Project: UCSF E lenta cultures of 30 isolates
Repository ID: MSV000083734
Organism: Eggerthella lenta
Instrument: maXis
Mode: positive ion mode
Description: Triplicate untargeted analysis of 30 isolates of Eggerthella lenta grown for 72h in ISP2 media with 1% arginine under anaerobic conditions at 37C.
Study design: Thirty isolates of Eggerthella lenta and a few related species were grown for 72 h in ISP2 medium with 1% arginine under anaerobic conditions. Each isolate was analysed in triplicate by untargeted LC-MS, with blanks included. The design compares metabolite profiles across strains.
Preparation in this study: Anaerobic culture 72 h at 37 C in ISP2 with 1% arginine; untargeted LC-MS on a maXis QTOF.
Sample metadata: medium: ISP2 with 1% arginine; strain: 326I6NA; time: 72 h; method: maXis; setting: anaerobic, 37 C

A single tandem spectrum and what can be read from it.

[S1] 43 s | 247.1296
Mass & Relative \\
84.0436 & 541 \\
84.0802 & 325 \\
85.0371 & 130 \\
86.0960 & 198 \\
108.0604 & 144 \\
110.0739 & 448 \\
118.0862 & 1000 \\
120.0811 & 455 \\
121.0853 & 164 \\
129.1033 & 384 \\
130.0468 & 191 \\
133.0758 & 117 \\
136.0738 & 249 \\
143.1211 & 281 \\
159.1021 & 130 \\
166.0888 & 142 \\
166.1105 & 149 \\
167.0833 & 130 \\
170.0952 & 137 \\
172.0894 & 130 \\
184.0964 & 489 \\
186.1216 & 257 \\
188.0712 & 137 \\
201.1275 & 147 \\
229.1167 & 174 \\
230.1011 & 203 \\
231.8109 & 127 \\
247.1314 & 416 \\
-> Likely formula C10H18N2O5 ([M+H]+, ion C10H19N2O5+). Likely class: Carboxylic acids and derivatives.
Candidates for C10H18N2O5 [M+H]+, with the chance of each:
  gamma-glutamylvaline, CC(C)C(NC(=O)CCC(N)C(=O)O)C(=O)O, p=29%
  2-amino-5-[[(1S)-1-carboxybutyl]amino]-5-oxopentanoic acid, CCCC(NC(=O)CCC(N)C(=O)O)C(=O)O, p=19%
  other, p=52%
Annotated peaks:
  84.0436 = C4H6NO+
  84.0802 = C5H10N+
  86.0960 = C5H12N+
  118.0862 = C5H12NO2+
  120.0811 = C8H10N+
  129.1033 = C6H13N2O+
  133.0758 = C8H9N2+
  159.1021 = C8H15O3+ (C2H4N2O2 lost)
  166.1105 = C9H14N2O+•
  184.0964 = C9H14NO3+ (CH5NO2 lost)
  247.1314 = C10H19N2O5+ (precursor)
